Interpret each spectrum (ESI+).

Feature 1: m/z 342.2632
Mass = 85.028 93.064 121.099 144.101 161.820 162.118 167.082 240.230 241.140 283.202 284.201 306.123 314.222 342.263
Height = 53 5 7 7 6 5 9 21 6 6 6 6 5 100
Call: Ion formula C19H36NO4+; adduct and structure open. This scan alone may not settle the call. Estimated probability 0.96. Observed at 280 s.
Assigned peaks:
  342.263 precursor
  240.230 C15H30NO+
  144.101 C7H14NO2+
  85.028 C4H5O2+

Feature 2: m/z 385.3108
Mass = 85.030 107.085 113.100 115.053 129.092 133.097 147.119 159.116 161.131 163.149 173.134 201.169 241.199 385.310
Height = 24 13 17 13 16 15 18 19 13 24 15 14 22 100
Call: Tentative composition C26H41O2+. Observed at 268 s.

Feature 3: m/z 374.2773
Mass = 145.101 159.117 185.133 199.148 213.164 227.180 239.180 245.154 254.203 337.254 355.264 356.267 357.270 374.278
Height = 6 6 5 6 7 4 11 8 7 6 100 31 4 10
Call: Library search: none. Tentative formulas, best first: C22H36N3O2+ 0.56. The first would be C22H35N3O2 as [M+H]+. Under C22H36N3O2+: fragments: 245.154 C16H21O2+, 239.180 C18H23+, 227.180 C17H23+, 213.164 C16H21+, 199.148 C15H19+, 185.133 C14H17+, 159.117 C12H15+, 145.101 C11H13+. Observed at 273 s.

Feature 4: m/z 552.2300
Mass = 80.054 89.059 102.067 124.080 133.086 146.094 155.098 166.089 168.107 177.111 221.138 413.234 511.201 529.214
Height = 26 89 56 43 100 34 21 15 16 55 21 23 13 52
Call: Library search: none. Formula: undetermined. By mass alone: 89.059 C4H9O2+. Possible markers: 89.059 (polyethylene glycol unit). Observed at 266 s.

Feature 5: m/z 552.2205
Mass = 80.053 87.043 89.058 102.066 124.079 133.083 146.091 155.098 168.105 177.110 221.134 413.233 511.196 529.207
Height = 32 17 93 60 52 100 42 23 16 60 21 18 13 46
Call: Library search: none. Formula: undetermined. By mass alone: 89.058 C4H9O2+, 87.043 C4H7O2+. Possible markers: 89.058 (polyethylene glycol unit). Observed at 264 s.

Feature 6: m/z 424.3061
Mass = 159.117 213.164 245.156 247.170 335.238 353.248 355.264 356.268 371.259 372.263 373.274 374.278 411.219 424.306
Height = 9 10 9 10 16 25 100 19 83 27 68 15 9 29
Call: Ion formula C24H42NO5+; adduct and structure open. Observed at 271 s.

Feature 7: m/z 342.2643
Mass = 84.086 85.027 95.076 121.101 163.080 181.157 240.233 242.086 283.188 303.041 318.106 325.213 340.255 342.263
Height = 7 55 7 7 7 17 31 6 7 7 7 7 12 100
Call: Tentative composition C19H36NO4+. Estimated probability 0.52. Observed at 279 s.
Assigned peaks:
  342.263 precursor
  283.188 C16H27O4+ (loss of C3H9N)
  240.233 C15H30NO+
  181.157 C12H21O+
  121.101 C9H13+
  85.027 C4H5O2+

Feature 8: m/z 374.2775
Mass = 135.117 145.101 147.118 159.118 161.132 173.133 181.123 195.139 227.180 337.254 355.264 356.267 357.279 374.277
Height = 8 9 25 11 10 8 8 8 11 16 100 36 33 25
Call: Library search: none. Tentative formulas, best first: C22H36N3O2+ 0.58. The first would be C22H35N3O2 as [M+H]+. Under C22H36N3O2+: fragments: 227.180 C17H23+, 195.139 C12H19O2+, 181.123 C11H17O2+, 173.133 C13H17+, 161.132 C12H17+, 159.118 C12H15+, 147.118 C11H15+, 145.101 C11H13+, 135.117 C10H15+. Observed at 267 s.

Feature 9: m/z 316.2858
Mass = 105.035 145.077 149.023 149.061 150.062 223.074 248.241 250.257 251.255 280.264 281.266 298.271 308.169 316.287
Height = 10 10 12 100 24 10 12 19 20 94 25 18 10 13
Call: Tentative composition C18H38NO3+. Observed at 288 s.

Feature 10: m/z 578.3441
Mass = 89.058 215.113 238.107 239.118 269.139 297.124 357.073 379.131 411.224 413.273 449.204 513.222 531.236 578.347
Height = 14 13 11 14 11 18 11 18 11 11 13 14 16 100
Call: Ion formula C33H49NNaO6+; adduct and structure open. This ion alone may not settle the call. Observed at 295 s.

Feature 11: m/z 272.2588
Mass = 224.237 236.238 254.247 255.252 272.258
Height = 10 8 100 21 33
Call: A weak lead: SPB 16:1;O2, C16H33NO2, [M+H]+. Estimated probability 0.50. Observed at 292 s.
Assigned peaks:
  272.258 precursor
  254.247 C16H32NO+ (loss of H2O)
  236.238 C16H30N+ (loss of 2 H2O)
  224.237 C15H30N+ (loss of CH4O2)

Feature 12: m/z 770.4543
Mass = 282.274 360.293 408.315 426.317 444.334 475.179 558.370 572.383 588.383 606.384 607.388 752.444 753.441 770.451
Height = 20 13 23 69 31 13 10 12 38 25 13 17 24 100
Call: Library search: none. Formula: undetermined. Precursor loses H2O to 752.444. Observed at 294 s.

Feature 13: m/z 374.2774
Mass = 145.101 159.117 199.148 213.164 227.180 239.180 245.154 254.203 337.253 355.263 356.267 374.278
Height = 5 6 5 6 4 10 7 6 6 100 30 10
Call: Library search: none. Tentative formulas, best first: C22H36N3O2+ 0.51. The first would be C22H35N3O2 as [M+H]+. Under C22H36N3O2+: main product ions: 245.154 C16H21O2+, 239.180 C18H23+, 227.180 C17H23+, 213.164 C16H21+, 199.148 C15H19+, 159.117 C12H15+, 145.101 C11H13+. Observed at 274 s.

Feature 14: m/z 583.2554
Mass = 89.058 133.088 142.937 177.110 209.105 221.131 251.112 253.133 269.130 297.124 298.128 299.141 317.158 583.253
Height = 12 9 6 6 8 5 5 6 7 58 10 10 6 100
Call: Tentative composition C33H35N4O6+. Estimated probability 0.54. Observed at 279 s.
Assigned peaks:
  583.253 precursor
  297.124 C17H17N2O3+
  253.133 C16H17N2O+
  251.112 C11H15N4O3+
  221.131 C17H17+
Candidates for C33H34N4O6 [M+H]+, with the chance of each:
  C=CC1=C(C)C(=O)NC1=Cc1[nH]c(Cc2[nH]c3c(c2CCC(=O)O)C(C)C2=C(C=C)C(=O)NC2=C3)c(CCC(=O)O)c1C, p=0.15
  none of these, p=0.85

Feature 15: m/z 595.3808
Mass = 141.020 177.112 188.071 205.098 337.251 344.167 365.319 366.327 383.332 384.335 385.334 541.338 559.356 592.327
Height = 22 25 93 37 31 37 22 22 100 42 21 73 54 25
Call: Ion formula C33H55O9+; adduct and structure open. This scan alone may not settle the call. Estimated probability 0.93. Observed at 290 s.
Assigned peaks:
  541.338 C29H49O9+ (loss of C4H6)
  383.332 C27H43O+
  365.319 C27H41+

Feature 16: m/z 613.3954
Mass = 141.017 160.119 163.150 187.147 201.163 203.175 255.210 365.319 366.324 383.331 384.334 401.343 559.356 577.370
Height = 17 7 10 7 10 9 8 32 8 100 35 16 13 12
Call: [M+H]+ of C33H56O10; a weak lead is cholestane-3,7,12,25-tetrol-3-glucuronide, CC(CCCC(C)(C)O)C1CCC2C3C(O)CC4CC(OC5OC(C(=O)O)C(O)C(O)C5O)CCC4(C)C3CC(O)C12C or something close to it. Estimated probability 0.51. Observed at 289 s.
Assigned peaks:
  577.370 C33H53O8+ (loss of 2 H2O)
  401.343 C27H45O2+
  383.331 C27H43O+
  255.210 C19H27+
  201.163 C15H21+
  187.147 C14H19+
  163.150 C12H19+
  141.017 C6H5O4+
Candidates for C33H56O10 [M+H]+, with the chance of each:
  cholestane-3,7,12,25-tetrol-3-glucuronide, CC(CCCC(C)(C)O)C1CCC2C3C(O)CC4CC(OC5OC(C(=O)O)C(O)C(O)C5O)CCC4(C)C3CC(O)C12C, p=0.20
  none of these, p=0.80

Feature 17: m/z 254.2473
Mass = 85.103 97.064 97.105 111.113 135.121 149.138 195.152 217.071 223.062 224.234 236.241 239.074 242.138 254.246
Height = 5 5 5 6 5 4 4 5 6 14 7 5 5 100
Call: Tentative composition C16H32NO+. This scan alone may not settle the call. Observed at 291 s.

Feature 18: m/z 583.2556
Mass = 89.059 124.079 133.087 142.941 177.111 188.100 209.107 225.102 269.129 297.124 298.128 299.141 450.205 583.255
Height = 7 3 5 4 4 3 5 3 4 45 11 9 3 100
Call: Tentative composition C33H35N4O6+. Estimated probability 0.56. Observed at 281 s.
Assigned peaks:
  583.255 precursor
  297.124 C17H17N2O3+
  269.129 C16H17N2O2+
  225.102 C14H13N2O+
  209.107 C14H13N2+
Candidates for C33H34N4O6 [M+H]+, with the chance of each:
  C=CC1=C(C)C(=O)NC1=Cc1[nH]c(Cc2[nH]c3c(c2CCC(=O)O)C(C)C2=C(C=C)C(=O)NC2=C3)c(CCC(=O)O)c1C, p=0.21
  C=Cc1c(C=C2NC(=O)C(CCC(=O)O)=C2C)[nH]c(C=c2[nH]c(=CC3=NC(=O)C(CCC(=O)O)=C3C)c(C)c2C=C)c1C, p=0.03
  none of these, p=0.76

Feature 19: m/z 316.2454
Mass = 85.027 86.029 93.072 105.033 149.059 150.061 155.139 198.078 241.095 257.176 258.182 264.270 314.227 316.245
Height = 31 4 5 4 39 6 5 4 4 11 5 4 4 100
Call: Tentative composition C17H34NO4+. This scan alone may not settle the call. Estimated probability 0.88. Observed at 265 s.
Assigned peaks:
  316.245 precursor
  257.176 C14H25O4+ (loss of C3H9N)
  149.059 C9H9O2+
  105.033 C7H5O+
  85.027 C4H5O2+

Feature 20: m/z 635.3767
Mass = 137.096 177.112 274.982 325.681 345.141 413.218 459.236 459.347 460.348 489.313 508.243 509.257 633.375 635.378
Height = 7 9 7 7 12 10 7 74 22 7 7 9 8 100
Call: Tentative composition C33H56NaO10+. Estimated probability 0.52. Observed at 290 s.
Assigned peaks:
  459.236 C24H36NaO7+
  177.112 C8H17O4+
  137.096 C9H13O+

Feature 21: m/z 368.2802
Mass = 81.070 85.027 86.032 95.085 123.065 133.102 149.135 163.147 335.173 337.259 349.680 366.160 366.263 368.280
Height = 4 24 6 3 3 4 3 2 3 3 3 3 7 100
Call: Tentative composition C21H38NO4+. Estimated probability 0.79. Observed at 293 s.
Assigned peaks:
  368.280 precursor
  163.147 C12H19+
  133.102 C10H13+
  123.065 C4H11O4+
  95.085 C7H11+
  85.027 C4H5O2+
  81.070 C6H9+

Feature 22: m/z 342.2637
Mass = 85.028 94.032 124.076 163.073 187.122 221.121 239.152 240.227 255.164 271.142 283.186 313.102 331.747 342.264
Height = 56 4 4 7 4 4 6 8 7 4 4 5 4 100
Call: Ion formula C19H36NO4+; adduct and structure open. This scan alone may not settle the call. Estimated probability 0.94. Observed at 281 s.
Assigned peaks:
  342.264 precursor
  124.076 C7H10NO+
  85.028 C4H5O2+

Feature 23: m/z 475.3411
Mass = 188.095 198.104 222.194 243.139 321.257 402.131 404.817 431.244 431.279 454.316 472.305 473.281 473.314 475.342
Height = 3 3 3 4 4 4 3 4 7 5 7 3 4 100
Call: Tentative composition C29H47O5+. This scan alone may not settle the call. Observed at 281 s.

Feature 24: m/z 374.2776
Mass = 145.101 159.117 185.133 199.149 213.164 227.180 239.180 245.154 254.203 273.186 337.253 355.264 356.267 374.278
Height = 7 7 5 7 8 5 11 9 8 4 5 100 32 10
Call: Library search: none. Tentative formulas, best first: C22H36N3O2+ 0.55. The first would be C22H35N3O2 as [M+H]+. Under C22H36N3O2+: peaks explained: 273.186 C18H25O2+, 245.154 C16H21O2+, 239.180 C18H23+, 227.180 C17H23+, 213.164 C16H21+, 199.149 C15H19+, 185.133 C14H17+, 159.117 C12H15+, 145.101 C11H13+. Observed at 272 s.

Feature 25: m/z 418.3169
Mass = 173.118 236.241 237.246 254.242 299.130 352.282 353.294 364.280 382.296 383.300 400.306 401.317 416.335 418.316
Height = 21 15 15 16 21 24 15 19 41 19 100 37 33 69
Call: Tentative composition C22H44NO6+. Estimated probability 0.54. Observed at 298 s.
Assigned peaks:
  418.316 precursor
  400.306 C22H42NO5+ (loss of H2O)
  382.296 C22H40NO4+ (loss of 2 H2O)
  352.282 C21H38NO3+ (loss of CH6O3)
  173.118 C9H17O3+
Candidates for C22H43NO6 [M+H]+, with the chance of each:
  N-[(E)-hexadec-7-enyl]-2,3,4,5,6-pentahydroxyhexanamide, CCCCCCCCC=CCCCCCCNC(=O)C(O)C(O)C(O)C(O)CO, p=0.07
  5-amino-1,2,3,4-tetrahydroxydocosane-6,7-dione, CCCCCCCCCCCCCCCC(=O)C(=O)C(N)C(O)C(O)C(O)CO, p=0.04
  none of these, p=0.89

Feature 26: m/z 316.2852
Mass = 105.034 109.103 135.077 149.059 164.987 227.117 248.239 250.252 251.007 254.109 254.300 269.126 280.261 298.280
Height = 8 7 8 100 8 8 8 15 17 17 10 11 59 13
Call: Tentative composition C18H38NO3+. Observed at 287 s.

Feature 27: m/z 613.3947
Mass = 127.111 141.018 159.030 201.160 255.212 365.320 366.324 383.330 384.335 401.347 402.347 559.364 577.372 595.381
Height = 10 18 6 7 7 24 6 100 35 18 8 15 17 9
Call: [M+H]+ of C33H56O10; a weak lead is cholestane-3,7,12,25-tetrol-3-glucuronide, CC(CCCC(C)(C)O)C1CCC2C3C(O)CC4CC(OC5OC(C(=O)O)C(O)C(O)C5O)CCC4(C)C3CC(O)C12C or something close to it. Estimated probability 0.51. Observed at 290 s.
Assigned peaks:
  595.381 C33H55O9+ (loss of H2O)
  577.372 C33H53O8+ (loss of 2 H2O)
  559.364 C33H51O7+ (loss of 3 H2O)
  383.330 C27H43O+
  255.212 C19H27+
  159.030 C6H7O5+
  141.018 C6H5O4+
  127.111 C8H15O+
Candidates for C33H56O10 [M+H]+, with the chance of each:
  cholestane-3,7,12,25-tetrol-3-glucuronide, CC(CCCC(C)(C)O)C1CCC2C3C(O)CC4CC(OC5OC(C(=O)O)C(O)C(O)C5O)CCC4(C)C3CC(O)C12C, p=0.20
  none of these, p=0.80

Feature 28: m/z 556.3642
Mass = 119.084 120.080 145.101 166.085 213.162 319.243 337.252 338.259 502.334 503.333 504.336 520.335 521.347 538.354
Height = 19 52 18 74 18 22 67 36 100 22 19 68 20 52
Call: Likely Phe-CA, CC(CCC(=O)NC(Cc1ccccc1)C(=O)O)C1CCC2C3C(O)CC4CC(O)CCC4(C)C3CC(O)C12C or a close isomer (C33H49NO6, [M+H]+). Estimated probability 0.84. Observed at 296 s.
Assigned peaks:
  538.354 C33H48NO5+ (loss of H2O)
  503.333 C30H47O6+ (loss of C3H3N)
  502.334 C33H44NO3+ (loss of 3 H2O)
  337.252 C24H33O+
  319.243 C24H31+
  213.162 C16H21+
  166.085 C9H12NO2+
  145.101 C11H13+
  120.080 C8H10N+
  119.084 C9H11+
Candidates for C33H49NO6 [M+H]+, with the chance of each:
  Phe-CA, CC(CCC(=O)NC(Cc1ccccc1)C(=O)O)C1CCC2C3C(O)CC4CC(O)CCC4(C)C3CC(O)C12C, p=0.26
  none of these, p=0.74

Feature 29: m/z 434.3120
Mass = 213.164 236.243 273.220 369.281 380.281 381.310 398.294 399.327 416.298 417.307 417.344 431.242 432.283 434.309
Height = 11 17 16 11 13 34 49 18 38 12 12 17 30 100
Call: Tentative composition C22H44NO7+. Observed at 282 s.

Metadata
Sample origin: Homo sapiens
Mass spectrometer: impact
Preparation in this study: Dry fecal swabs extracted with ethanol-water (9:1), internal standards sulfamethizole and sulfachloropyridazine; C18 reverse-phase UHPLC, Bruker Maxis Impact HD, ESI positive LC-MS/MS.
This injection: clinical group: healthy; extract: ethanol-water (9:1); time: day 2; material: feces; method: C18 reverse phase, ESI positive, Maxis Impact HD
Study: Malawi Legume Study
MassIVE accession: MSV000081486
